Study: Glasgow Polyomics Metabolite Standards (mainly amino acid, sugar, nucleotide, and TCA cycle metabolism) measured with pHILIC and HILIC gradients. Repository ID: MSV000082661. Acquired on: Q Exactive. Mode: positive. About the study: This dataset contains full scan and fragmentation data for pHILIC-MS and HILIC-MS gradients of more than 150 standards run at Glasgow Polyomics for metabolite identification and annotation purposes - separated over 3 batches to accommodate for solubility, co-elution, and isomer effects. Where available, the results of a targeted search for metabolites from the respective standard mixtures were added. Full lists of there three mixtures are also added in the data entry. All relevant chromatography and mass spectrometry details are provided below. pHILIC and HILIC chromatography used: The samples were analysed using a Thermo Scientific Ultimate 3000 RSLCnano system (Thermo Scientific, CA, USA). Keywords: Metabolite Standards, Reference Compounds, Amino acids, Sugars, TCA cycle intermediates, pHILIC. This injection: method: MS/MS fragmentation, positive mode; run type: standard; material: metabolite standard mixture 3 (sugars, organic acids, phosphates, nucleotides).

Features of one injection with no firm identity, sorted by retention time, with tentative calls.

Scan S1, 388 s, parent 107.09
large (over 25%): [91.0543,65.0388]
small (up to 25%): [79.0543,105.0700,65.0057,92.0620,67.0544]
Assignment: No annotation.

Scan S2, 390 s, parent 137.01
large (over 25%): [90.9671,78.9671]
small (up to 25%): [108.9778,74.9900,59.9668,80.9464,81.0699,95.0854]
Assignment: Unassigned.

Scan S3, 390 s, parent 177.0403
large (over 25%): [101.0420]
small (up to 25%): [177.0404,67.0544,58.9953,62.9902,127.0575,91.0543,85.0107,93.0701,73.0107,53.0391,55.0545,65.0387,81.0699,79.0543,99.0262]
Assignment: No confident match or formula.

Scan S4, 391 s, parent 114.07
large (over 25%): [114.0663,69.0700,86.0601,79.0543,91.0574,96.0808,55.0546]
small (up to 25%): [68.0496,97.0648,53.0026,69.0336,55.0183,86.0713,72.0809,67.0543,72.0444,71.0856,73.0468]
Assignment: Not annotated.

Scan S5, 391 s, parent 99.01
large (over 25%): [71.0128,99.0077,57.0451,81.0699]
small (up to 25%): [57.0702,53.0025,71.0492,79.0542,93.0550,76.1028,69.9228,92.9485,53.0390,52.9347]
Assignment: No confident match or formula.

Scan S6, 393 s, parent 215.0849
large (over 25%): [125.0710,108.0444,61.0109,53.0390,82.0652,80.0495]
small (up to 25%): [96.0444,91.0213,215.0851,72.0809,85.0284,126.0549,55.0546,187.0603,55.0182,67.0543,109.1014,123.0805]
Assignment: The ion at 108.0444 would be the monomer if this is a proton-bound dimer. By mass alone: 126.0549 C6H8NO2+, 125.0710 C6H9N2O+, 109.1014 C8H13+, 108.0444 C6H6NO+, 96.0444 C5H6NO+, 85.0284 C4H5O2+, 82.0652 C5H8N+, 80.0495 C5H6N+, 72.0809 C4H10N+, 67.0543 C5H7+, 55.0546 C4H7+, 55.0182 C3H3O+, 53.0390 C4H5+.

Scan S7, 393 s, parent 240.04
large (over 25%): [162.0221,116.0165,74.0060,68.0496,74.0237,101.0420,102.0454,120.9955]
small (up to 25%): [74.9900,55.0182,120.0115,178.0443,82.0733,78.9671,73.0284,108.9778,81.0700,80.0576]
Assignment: By mass alone: 74.0237 C2H4NO2+, 73.0284 C3H5O2+, 55.0182 C3H3O+.

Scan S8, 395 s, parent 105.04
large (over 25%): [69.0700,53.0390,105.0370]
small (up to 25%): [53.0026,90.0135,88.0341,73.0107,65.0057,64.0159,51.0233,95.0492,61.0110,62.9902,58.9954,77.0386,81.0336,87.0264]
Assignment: Unassigned.

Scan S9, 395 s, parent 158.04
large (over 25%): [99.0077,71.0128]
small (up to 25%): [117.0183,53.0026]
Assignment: No confident match or formula.

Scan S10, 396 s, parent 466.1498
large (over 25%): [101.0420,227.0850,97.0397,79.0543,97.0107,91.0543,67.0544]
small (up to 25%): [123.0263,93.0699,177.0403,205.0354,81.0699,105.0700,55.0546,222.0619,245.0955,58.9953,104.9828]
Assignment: By mass alone: 105.0700 C8H9+, 97.0397 C4H5N2O+, 93.0699 C7H9+, 91.0543 C7H7+, 81.0699 C6H9+, 79.0543 C6H7+, 67.0544 C5H7+, 55.0546 C4H7+. Possible markers: 91.0543 (benzyl or tropylium).

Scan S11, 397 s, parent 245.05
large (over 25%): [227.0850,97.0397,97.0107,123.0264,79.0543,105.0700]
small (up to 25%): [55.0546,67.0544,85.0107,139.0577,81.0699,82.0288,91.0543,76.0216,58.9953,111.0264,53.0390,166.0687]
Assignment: By mass alone: 55.0546 C4H7+, 53.0390 C4H5+.

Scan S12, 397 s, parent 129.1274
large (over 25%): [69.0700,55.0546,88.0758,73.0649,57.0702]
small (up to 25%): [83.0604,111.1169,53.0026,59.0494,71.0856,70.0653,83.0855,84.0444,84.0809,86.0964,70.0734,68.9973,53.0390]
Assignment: By mass alone: 111.1169 C8H15+, 83.0855 C6H11+, 73.0649 C4H9O+, 71.0856 C5H11+, 70.0653 C4H8N+, 69.0700 C5H9+, 59.0494 C3H7O+, 57.0702 C4H9+, 55.0546 C4H7+.

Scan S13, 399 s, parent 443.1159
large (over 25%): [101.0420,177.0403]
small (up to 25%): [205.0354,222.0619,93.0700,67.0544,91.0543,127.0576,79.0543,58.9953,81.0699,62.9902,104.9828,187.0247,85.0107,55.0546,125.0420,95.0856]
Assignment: By mass alone: 93.0700 C7H9+, 91.0543 C7H7+, 81.0699 C6H9+, 79.0543 C6H7+, 67.0544 C5H7+.

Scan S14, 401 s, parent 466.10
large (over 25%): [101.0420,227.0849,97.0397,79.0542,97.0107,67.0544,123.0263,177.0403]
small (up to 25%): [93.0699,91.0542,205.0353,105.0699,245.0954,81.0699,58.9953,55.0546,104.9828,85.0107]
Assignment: By mass alone: 105.0699 C8H9+, 97.0397 C4H5N2O+, 93.0699 C7H9+, 91.0542 C7H7+, 81.0699 C6H9+, 79.0542 C6H7+, 67.0544 C5H7+, 55.0546 C4H7+. Possible markers: 91.0542 (benzyl or tropylium).

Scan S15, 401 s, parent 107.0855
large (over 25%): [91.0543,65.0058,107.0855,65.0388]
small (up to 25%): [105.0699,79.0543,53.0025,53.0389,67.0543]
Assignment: By mass alone: 105.0699 C8H9+, 91.0543 C7H7+, 79.0543 C6H7+, 65.0388 C5H5+. Possible markers: 91.0543 (benzyl or tropylium).

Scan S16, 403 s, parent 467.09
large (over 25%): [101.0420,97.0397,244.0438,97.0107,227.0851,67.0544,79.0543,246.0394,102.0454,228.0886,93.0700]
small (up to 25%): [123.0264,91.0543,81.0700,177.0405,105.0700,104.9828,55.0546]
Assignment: By mass alone: 105.0700 C8H9+, 97.0397 C4H5N2O+, 93.0700 C7H9+, 91.0543 C7H7+, 81.0700 C6H9+, 79.0543 C6H7+, 67.0544 C5H7+, 55.0546 C4H7+. Possible markers: 91.0543 (benzyl or tropylium).

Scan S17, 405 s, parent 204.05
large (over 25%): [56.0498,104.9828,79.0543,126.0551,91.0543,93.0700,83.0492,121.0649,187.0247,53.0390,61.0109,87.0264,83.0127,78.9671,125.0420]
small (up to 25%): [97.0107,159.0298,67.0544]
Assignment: By mass alone: 126.0551 C6H8NO2+, 83.0127 C4H3O2+, 56.0498 C3H6N+, 53.0390 C4H5+.

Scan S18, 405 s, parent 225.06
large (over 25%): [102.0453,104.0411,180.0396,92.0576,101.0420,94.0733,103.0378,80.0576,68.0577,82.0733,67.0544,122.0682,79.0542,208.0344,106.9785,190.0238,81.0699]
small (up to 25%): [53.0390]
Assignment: By mass alone: 81.0699 C6H9+, 79.0542 C6H7+, 67.0544 C5H7+, 53.0390 C4H5+.

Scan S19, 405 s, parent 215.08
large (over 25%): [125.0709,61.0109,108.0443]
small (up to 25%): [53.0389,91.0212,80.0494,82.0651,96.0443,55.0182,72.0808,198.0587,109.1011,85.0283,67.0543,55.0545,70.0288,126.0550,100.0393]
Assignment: The ion at 108.0443 would be the monomer if this is a proton-bound dimer. By mass alone: 125.0709 C6H9N2O+, 108.0443 C6H6NO+, 96.0443 C5H6NO+, 82.0651 C5H8N+, 80.0494 C5H6N+, 72.0808 C4H10N+, 55.0182 C3H3O+, 53.0389 C4H5+.

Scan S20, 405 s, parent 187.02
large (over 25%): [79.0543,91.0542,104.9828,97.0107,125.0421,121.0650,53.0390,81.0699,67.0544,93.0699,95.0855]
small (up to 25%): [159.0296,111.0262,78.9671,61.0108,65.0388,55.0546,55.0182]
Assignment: By mass alone: 55.0182 C3H3O+.

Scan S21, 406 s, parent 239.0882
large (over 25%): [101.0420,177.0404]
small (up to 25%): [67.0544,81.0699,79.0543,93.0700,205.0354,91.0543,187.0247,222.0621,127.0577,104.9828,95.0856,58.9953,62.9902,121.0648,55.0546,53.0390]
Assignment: By mass alone: 95.0856 C7H11+, 93.0700 C7H9+, 81.0699 C6H9+, 79.0543 C6H7+, 67.0544 C5H7+, 55.0546 C4H7+, 53.0390 C4H5+.

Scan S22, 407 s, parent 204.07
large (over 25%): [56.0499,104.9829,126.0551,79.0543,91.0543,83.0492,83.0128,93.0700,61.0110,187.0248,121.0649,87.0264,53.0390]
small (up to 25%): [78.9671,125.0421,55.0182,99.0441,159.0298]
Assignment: By mass alone: 126.0551 C6H8NO2+, 99.0441 C5H7O2+, 93.0700 C7H9+, 83.0492 C5H7O+, 83.0128 C4H3O2+, 79.0543 C6H7+, 56.0499 C3H6N+, 55.0182 C3H3O+, 53.0390 C4H5+.

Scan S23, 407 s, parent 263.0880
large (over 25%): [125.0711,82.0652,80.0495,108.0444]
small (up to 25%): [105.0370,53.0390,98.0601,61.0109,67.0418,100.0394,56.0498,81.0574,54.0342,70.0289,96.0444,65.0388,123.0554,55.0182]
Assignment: By mass alone: 125.0711 C6H9N2O+, 98.0601 C5H8NO+, 53.0390 C4H5+.

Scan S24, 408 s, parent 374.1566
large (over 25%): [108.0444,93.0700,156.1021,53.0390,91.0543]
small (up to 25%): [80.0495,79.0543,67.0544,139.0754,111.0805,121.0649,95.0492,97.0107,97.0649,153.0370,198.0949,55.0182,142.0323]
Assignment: By mass alone: 156.1021 C8H14NO2+, 139.0754 C8H11O2+, 121.0649 C8H9O+, 111.0805 C7H11O+, 108.0444 C6H6NO+, 97.0649 C6H9O+, 95.0492 C6H7O+, 93.0700 C7H9+, 91.0543 C7H7+, 80.0495 C5H6N+, 79.0543 C6H7+, 67.0544 C5H7+, 55.0182 C3H3O+, 53.0390 C4H5+. Possible markers: 91.0543 (benzyl or tropylium).

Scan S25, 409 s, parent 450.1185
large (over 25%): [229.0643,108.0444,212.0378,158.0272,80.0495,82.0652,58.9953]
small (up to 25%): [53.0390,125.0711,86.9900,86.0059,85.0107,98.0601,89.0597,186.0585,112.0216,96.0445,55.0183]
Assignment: By mass alone: 125.0711 C6H9N2O+, 108.0444 C6H6NO+, 98.0601 C5H8NO+, 96.0445 C5H6NO+, 89.0597 C4H9O2+, 82.0652 C5H8N+, 80.0495 C5H6N+, 55.0183 C3H3O+, 53.0390 C4H5+.
